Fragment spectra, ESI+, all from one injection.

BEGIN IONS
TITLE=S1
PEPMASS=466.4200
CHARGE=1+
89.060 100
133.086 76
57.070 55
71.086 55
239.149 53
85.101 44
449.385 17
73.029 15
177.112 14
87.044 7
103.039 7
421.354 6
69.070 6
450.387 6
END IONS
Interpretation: Low-mass fragments fit 103.039 C4H7O3+, 89.060 C4H9O2+, 87.044 C4H7O2+, 85.101 C6H13+, 73.029 C3H5O2+, 71.086 C5H11+, 69.070 C5H9+, 57.070 C4H9+. No confident formula. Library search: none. Eluted at 5.0 min.

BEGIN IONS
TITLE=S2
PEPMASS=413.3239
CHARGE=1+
413.325 100 precursor
227.128 47
121.065 36 C8H9O+
71.086 27 C5H11+
165.091 27
57.070 27 C4H9+
89.060 20
85.101 18 C6H13+
133.086 9
93.070 8 C7H9+
228.132 7
81.070 7 C6H9+
95.086 7 C7H11+
109.101 6 C8H13+
END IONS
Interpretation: Best ion formula, uncertain: C22H46NaO5+. Another ion of the same compound would help confirm this. (p = 0.87). Eluted at 5.0 min.

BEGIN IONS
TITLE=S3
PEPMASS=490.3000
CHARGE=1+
449.303 100
227.128 51 C12H19O4+
455.337 45
125.096 34 C8H13O+
450.306 33
189.112 25 C9H17O4+
57.070 24 C4H9+
285.242 24 C17H33O3+
113.023 23 C5H5O3+
245.138 23 C12H21O5+
97.101 21 C7H13+
95.086 17 C7H11+
109.101 14 C8H13+
81.070 14 C6H9+
END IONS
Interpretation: Best ion formula, uncertain: C24H44NO9+. (p = 0.66). Eluted at 5.0 min.

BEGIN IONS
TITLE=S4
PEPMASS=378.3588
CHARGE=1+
151.097 100 C6H15O4+
89.060 94
71.086 93 C5H11+
57.070 90 C4H9+
85.101 68 C6H13+
73.029 28 C3H5O2+
133.086 27
337.104 12
361.335 12
195.123 8
99.117 7 C7H15+
152.100 7
107.070 6 C4H11O3+
95.086 5 C7H11+
END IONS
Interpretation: [M+NH4]+ of C21H44O4; a weak lead is 2-[2-(2-pentadecoxyethoxy)ethoxy]ethanol, CCCCCCCCCCCCCCCOCCOCCOCCO or something close to it. Class: Organooxygen compounds. (p = 0.69). Eluted at 5.0 min.
Chance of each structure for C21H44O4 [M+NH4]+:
  2-[2-(2-pentadecoxyethoxy)ethoxy]ethanol, CCCCCCCCCCCCCCCOCCOCCOCCO 0.69
  something else 0.31

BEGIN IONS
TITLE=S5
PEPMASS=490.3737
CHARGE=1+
449.303 100
450.306 31
113.023 29 C5H5O3+
227.128 25 C12H19O4+
455.337 23 C26H47O6+ loss of H2O + NH3
57.070 19 C4H9+
125.096 18 C8H13O+
95.085 14 C7H11+
97.101 13 C7H13+
285.242 13 C17H33O3+
169.086 13 C9H13O3+
189.112 12 C9H17O4+
213.003 12
185.008 11
END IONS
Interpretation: Ion formula C26H52NO7+; adduct and structure open. Class: Glycerolipids. A better scan would help confirm this. (p = 0.98). Eluted at 5.1 min.

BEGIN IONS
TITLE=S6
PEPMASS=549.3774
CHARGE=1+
549.377 100 precursor
201.112 31 C10H17O4+
89.060 15
119.086 15 C9H11+
71.086 12 C5H11+
57.070 12 C4H9+
59.050 11 C3H7O+
95.086 9 C7H11+
333.192 7 C16H29O7+
124.087 7
81.070 7 C6H9+
115.076 7 C6H11O2+
109.101 7 C8H13+
245.138 5 C12H21O5+
END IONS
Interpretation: Likely formula C30H54O7 ([M+Na]+, ion C30H54NaO7+). Another ion of the same compound would help confirm this. (p = 0.87). Eluted at 5.1 min.

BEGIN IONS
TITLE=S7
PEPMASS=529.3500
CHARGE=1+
319.224 100 C18H32NaO3+
529.350 91 precursor
233.115 31 C12H18NaO3+
81.070 29 C6H9+
99.044 26 C5H7O2+
95.086 26 C7H11+
57.070 22 C4H9+
133.101 20 C10H13+
320.227 18
211.133 18 C12H19O3+
101.060 17 C5H9O2+
89.060 17
101.071 17
71.086 16 C5H11+
END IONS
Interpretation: Likely formula C30H50O6 ([M+Na]+, ion C30H50NaO6+). (p = 0.77). Eluted at 5.1 min.

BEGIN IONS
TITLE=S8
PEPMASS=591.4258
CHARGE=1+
411.362 100 C29H47O+
412.365 30
81.070 18 C6H9+
95.085 5 C7H11+
429.373 5 C29H49O2+
71.086 5 C5H11+
57.070 5 C4H9+
89.060 4
157.101 4
107.049 3
109.101 3
93.070 3
85.101 3
97.101 3
END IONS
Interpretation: Likely formula C35H58O7 ([M+H]+, ion C35H59O7+). Class: Steroids and steroid derivatives. (p = 0.86). Eluted at 5.1 min.
Chance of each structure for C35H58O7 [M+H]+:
  CCC(CCC(C)C1CCC2C3C(=O)C=C4CC(OC5OC(CO)C(O)C(O)C5O)CCC4(C)C3CCC12C)C(C)C 0.49
  something else 0.51

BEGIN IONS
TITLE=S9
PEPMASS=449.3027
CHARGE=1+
449.302 100 precursor
369.298 12
57.070 7 C4H9+
71.086 7 C5H11+
89.060 6
81.070 5 C6H9+
95.086 5 C7H11+
87.044 4 C4H7O2+
101.060 4 C5H9O2+
85.101 3 C6H13+
109.102 3 C8H13+
69.070 3 C5H9+
370.300 3
97.101 3 C7H13+
END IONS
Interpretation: Likely formula C28H42O3 ([M+Na]+, ion C28H42NaO3+). Another ion of the same compound would help confirm this. (p = 0.92). Eluted at 5.1 min.

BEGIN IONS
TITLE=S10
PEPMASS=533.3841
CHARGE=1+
233.115 100 C12H18NaO3+
87.044 51 C4H7O2+
533.390 38
59.050 33 C3H7O+
323.256 27 C18H36NaO3+
234.119 14
313.273 13 C19H37O3+
89.060 11
57.070 9 C4H9+
119.086 9 C9H11+
235.130 8 C12H20NaO3+
139.076 8 C8H11O2+
85.101 8 C6H13+
493.327 7
END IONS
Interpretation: Best ion formula, uncertain: C30H54NaO6+. (p = 0.54). Eluted at 5.1 min.

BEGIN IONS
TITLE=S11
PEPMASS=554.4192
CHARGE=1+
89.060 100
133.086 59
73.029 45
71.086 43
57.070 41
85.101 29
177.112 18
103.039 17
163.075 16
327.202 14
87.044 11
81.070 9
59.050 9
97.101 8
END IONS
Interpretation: Low-mass fragments fit 103.039 C4H7O3+, 97.101 C7H13+, 89.060 C4H9O2+, 87.044 C4H7O2+, 85.101 C6H13+, 81.070 C6H9+, 73.029 C3H5O2+, 71.086 C5H11+, 59.050 C3H7O+, 57.070 C4H9+. No confident formula. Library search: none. Eluted at 5.1 min.

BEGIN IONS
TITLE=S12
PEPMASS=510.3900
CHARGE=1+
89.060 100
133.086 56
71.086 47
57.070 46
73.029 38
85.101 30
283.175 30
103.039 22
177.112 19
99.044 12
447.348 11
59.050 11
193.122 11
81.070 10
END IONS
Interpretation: Low-mass fragments fit 103.039 C4H7O3+, 89.060 C4H9O2+, 85.101 C6H13+, 81.070 C6H9+, 73.029 C3H5O2+, 71.086 C5H11+, 59.050 C3H7O+, 57.070 C4H9+. Candidate ion formulas, none certain: C26H57NO6P+ 0.22. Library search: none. Eluted at 5.1 min.

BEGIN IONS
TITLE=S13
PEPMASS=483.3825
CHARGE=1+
483.383 100 precursor
89.060 49
133.086 24
57.070 22 C4H9+
71.086 21 C5H11+
95.086 17 C7H11+
81.070 12 C6H9+
85.101 12 C6H13+
109.101 11 C8H13+
87.044 11 C4H7O2+
93.070 9 C7H9+
121.102 8 C9H13+
283.176 8
107.086 8 C8H11+
END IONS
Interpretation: Best ion formula, uncertain: C30H52NaO3+. This spectrum alone may not be enough to confirm it. (p = 0.50). Eluted at 5.1 min.

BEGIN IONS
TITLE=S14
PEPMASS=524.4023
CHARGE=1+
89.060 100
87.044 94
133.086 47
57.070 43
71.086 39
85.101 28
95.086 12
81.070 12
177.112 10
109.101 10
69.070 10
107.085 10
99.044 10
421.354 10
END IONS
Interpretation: Low-mass fragments fit 109.101 C8H13+, 107.085 C8H11+, 95.086 C7H11+, 89.060 C4H9O2+, 87.044 C4H7O2+, 85.101 C6H13+, 81.070 C6H9+, 71.086 C5H11+, 69.070 C5H9+, 57.070 C4H9+. No confident formula. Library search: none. Eluted at 5.1 min.

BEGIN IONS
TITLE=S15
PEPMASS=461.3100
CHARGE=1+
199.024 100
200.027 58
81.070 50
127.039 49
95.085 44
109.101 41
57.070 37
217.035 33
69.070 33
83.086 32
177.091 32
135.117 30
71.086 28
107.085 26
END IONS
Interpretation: Low-mass fragments fit 135.117 C10H15+, 109.101 C8H13+, 107.085 C8H11+, 95.085 C7H11+, 83.086 C6H11+, 81.070 C6H9+, 71.086 C5H11+, 69.070 C5H9+, 57.070 C4H9+. No confident formula. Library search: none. Eluted at 5.1 min.

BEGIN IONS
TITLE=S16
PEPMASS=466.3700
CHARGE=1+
89.060 100
133.086 66
239.149 55 C10H23O6+
57.070 48 C4H9+
71.086 46 C5H11+
73.029 40 C3H5O2+
85.101 37 C6H13+
81.070 17 C6H9+
421.353 13 C23H49O6+ loss of CH3NO
177.112 12
95.086 10 C7H11+
69.070 9 C5H9+
205.026 9
109.101 9 C8H13+
END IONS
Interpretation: Likely formula C24H48O7 ([M+NH4]+, ion C24H52NO7+). A better scan would help confirm this. (p = 0.86). Eluted at 5.1 min.
Chance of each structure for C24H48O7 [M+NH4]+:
  CCCCCCCCCCCCCC(=O)OCCOCCOCCOCCOCCO 0.28
  something else 0.72

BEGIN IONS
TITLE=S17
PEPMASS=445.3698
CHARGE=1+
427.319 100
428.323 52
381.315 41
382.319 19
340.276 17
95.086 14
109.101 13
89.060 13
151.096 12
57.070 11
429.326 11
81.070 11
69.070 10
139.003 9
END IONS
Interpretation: Best ion formula, uncertain: C29H49O3+. A better scan would help confirm this. Some main peaks are unassigned, so the spectrum may be mixed. Eluted at 5.1 min.

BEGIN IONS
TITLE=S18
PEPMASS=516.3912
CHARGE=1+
227.128 100 C12H19O4+
245.138 62 C12H21O5+
183.102 58 C10H15O3+
125.096 57 C8H13O+
481.353 53 C28H49O6+ loss of H2O + NH3
97.101 51 C7H13+
311.258 45 C19H35O3+
189.112 41 C9H17O4+
81.070 28 C6H9+
95.086 27 C7H11+
83.086 23 C6H11+
59.061 23
165.091 21 C10H13O2+
121.101 20 C9H13+
END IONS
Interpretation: Best ion formula, uncertain: C28H54NO7+. Eluted at 5.1 min.

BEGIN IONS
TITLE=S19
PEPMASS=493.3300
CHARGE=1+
89.023 100 C3H5O3+
109.101 61 C8H13+
127.112 55 C8H15O+
81.070 45 C6H9+
95.085 44 C7H11+
57.070 38 C4H9+
107.085 37 C8H11+
145.086 36 C7H13O3+
125.096 36 C8H13O+
69.070 35 C5H9+
147.117 33 C11H15+
121.101 33 C9H13+
149.133 33 C11H17+
89.060 31
END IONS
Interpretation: Best ion formula, uncertain: C30H46NaO4+. (p = 0.86). Eluted at 5.1 min.
Chance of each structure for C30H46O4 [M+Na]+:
  enoxolone, CC1(C(=O)O)CCC2(C)CCC3(C)C(=CC(=O)C4C5(C)CCC(O)C(C)(C)C5CCC43C)C2C1 0.21
  something else 0.79

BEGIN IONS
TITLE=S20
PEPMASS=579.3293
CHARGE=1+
262.995 100 C8H8O8P+
180.990 98 C4H6O6P+
235.000 52 C7H8O7P+
244.984 21 C8H6O7P+
319.057 19
162.979 18 C4H4O5P+
152.995 17 C3H6O5P+
219.005 16 C7H8O6P+
237.052 15 C8H14O6P+
216.990 11 C7H6O6P+
449.193 9 C20H34O9P+
375.120 8
263.998 8
145.005 7 C5H6O3P+
END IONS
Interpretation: Best ion formula, uncertain: C28H52O10P+. (p = 0.67). Eluted at 5.1 min.

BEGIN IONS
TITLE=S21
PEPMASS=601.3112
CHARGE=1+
601.311 100 precursor
315.096 76 C12H21NaO6P+
259.034 53 C8H13NaO6P+
179.068 49 C8H12NaO3+
499.243 20
527.238 17 C24H41NaO9P+ loss of C4H10O
177.029 14 C4H11NaO4P+
213.029 10 C7H11NaO4P+
545.250 10 C24H43NaO10P+ loss of C4H8
316.100 9
471.175 8 C20H33NaO9P+
443.180 7 C19H33NaO8P+
500.248 5
260.037 4
END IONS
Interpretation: Likely formula C28H51O10P ([M+Na]+, ion C28H51NaO10P+). (p = 0.84). Eluted at 5.1 min.

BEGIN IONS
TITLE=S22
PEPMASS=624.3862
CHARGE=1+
262.995 100 C8H8O8P+
180.990 90 C4H6O6P+
235.000 38 C7H8O7P+
449.193 22
319.057 19 C12H16O8P+
244.984 18 C8H6O7P+
237.052 15 C8H14O6P+
219.005 15 C7H8O6P+
162.979 12 C4H4O5P+
375.120 11
152.995 11 C3H6O5P+
293.114 8 C12H22O6P+
263.998 8
216.990 7 C7H6O6P+
END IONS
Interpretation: Best ion formula, uncertain: C30H59NO10P+. (p = 0.67). Eluted at 5.1 min.

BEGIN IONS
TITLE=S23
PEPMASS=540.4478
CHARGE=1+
89.060 100
133.086 50
71.086 27 C5H11+
101.060 27 C5H9O2+
57.070 26 C4H9+
85.101 18 C6H13+
59.050 14 C3H7O+
177.112 14
73.065 7 C4H9O+
103.075 7 C5H11O2+
117.091 6 C6H13O2+
87.044 6 C4H7O2+
327.202 6 C14H31O8+
97.101 6 C7H13+
END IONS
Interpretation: Likely formula C28H58O8 ([M+NH4]+, ion C28H62NO8+). Class: Organooxygen compounds. (p = 0.75). Eluted at 5.1 min.
Chance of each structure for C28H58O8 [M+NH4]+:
  CCCCCCCCCCCCCCOCCOCCOCCOCCOCCOCCOCCO 0.48
  CCCCCCCCOCCOCCOCCOCCOCCOCCOCCOCCCCCC 0.04
  something else 0.48

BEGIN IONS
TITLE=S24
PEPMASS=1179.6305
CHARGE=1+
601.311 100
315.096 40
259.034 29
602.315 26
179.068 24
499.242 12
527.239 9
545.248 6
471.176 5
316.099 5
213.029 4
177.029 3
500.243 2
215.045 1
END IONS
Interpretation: Best ion formula, uncertain: C56H102NaO20P2+. Another ion of the same compound would help confirm this. Some main peaks are unassigned, so the spectrum may be mixed. Eluted at 5.1 min.

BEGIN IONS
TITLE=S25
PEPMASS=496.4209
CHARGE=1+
89.060 100
133.086 48
57.070 31 C4H9+
71.086 30 C5H11+
85.101 22 C6H13+
177.112 14
283.175 12 C12H27O7+
479.395 11 C26H55O7+ loss of NH3
103.075 9 C5H11O2+
59.050 9 C3H7O+
83.086 6 C6H11+
73.065 5 C4H9O+
95.086 5 C7H11+
97.101 5 C7H13+
END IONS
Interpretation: [M+NH4]+ of C26H54O7; a weak lead is 3,6,9,12,15,18-Hexaoxadotriacontan-1-ol, CCCCCCCCCCCCCCOCCOCCOCCOCCOCCOCCO or something close to it. Class: Organooxygen compounds. (p = 0.56). Eluted at 5.1 min.
Chance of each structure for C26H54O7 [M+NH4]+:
  3,6,9,12,15,18-Hexaoxadotriacontan-1-ol, CCCCCCCCCCCCCCOCCOCCOCCOCCOCCOCCO 0.56
  something else 0.44

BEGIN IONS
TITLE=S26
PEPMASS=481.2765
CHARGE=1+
481.276 100 precursor
87.044 86 C4H7O2+
89.060 42 C4H9O2+
71.086 30 C5H11+
57.070 26 C4H9+
133.086 24 C6H13O3+
85.101 17 C6H13+
57.034 10 C3H5O+
447.346 10
59.050 9 C3H7O+
81.070 9 C6H9+
95.086 8 C7H11+
97.101 8 C7H13+
83.086 8 C6H11+
END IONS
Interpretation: Likely formula C24H42O8 ([M+Na]+, ion C24H42NaO8+). Class: Carboxylic acids and derivatives. Another ion of the same compound would help confirm this. (p = 0.89). Eluted at 5.1 min.

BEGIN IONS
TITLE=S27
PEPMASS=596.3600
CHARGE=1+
180.990 100 C4H6O6P+
262.995 70 C8H8O8P+
235.000 28 C7H8O7P+
237.052 15 C8H14O6P+
162.979 15 C4H4O5P+
152.995 14 C3H6O5P+
319.058 13 C12H16O8P+
449.193 13
99.008 11 C4H3O3+
57.070 11 C4H9+
375.120 11
219.006 10 C7H8O6P+
244.985 10 C8H6O7P+
293.113 8 C12H22O6P+
END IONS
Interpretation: Likely formula C28H51O10P ([M+NH4]+, ion C28H55NO10P+). (p = 0.79). Eluted at 5.1 min.
Chance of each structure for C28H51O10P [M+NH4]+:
  CCCCOC(=O)CC(C(=O)OCCCC)P(=O)(OCCCC)C(CC(=O)OCCCC)C(=O)OCCCC (in silico) 0.16
  something else 0.84

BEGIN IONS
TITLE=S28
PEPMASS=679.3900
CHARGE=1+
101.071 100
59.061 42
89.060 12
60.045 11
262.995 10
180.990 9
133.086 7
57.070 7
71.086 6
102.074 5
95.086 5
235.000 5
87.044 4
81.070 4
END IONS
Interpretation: Low-mass fragments fit 101.071 C4H9N2O+, 89.060 C4H9O2+, 71.086 C5H11+, 60.045 C2H6NO+, 59.061 C2H7N2+, 57.070 C4H9+. No confident formula. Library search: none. Eluted at 5.1 min.

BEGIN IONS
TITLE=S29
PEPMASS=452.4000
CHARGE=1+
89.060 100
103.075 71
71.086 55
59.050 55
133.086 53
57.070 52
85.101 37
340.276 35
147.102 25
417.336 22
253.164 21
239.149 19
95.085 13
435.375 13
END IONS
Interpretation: Neutral losses: NH3 to 435.375. Low-mass fragments fit 95.085 C7H11+, 89.060 C4H9O2+, 85.101 C6H13+, 71.086 C5H11+, 59.050 C3H7O+, 57.070 C4H9+. No confident formula. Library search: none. Eluted at 5.2 min.

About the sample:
Organism: Homo sapiens
Acquired on: Q Exactive
Material: arm skin swab
Method: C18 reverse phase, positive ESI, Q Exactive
Time: day 3
Extract: ethanol-water (9:1)
MassIVE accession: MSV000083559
